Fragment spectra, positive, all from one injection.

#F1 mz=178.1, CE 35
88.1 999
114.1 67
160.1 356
Ion formula probably C6H12NO3S+. This scan alone may not settle the call. Observed at 7.4 min.

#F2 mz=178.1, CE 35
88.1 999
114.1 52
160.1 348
Ion formula probably C6H12NO3S+. This scan alone may not settle the call. Observed at 7.6 min.

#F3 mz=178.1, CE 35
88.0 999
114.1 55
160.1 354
Ion formula C6H12NO3S+; adduct and structure open. This scan alone may not settle the call. Observed at 7.5 min.

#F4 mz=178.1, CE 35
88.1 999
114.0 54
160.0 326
Ion formula probably C6H12NO3S+. This scan alone may not settle the call. Observed at 7.6 min.

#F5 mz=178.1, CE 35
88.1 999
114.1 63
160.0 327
Ion formula C6H12NO3S+; adduct and structure open. This scan alone may not settle the call. Estimated probability 0.93. Observed at 7.5 min.

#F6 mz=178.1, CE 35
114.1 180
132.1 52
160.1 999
Ion formula C6H12NO3S+; adduct and structure open. This scan alone may not settle the call. Observed at 7.5 min.

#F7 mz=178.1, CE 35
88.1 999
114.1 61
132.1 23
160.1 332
Ion formula probably C6H12NO3S+. This scan alone may not settle the call. Observed at 7.6 min.

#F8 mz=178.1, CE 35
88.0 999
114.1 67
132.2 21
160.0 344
Ion formula C6H12NO3S+; adduct and structure open. Likely class: Carboxylic acids and derivatives. This scan alone may not settle the call. Estimated probability 0.93. Observed at 7.4 min.

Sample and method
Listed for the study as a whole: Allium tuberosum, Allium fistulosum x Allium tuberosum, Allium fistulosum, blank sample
Instrument: LTQ-FT (Thermo Fisher Scientific)
Sample: tissue: leaf; organism: Allium fistulosum; cultivar: Nissatonegi
Title: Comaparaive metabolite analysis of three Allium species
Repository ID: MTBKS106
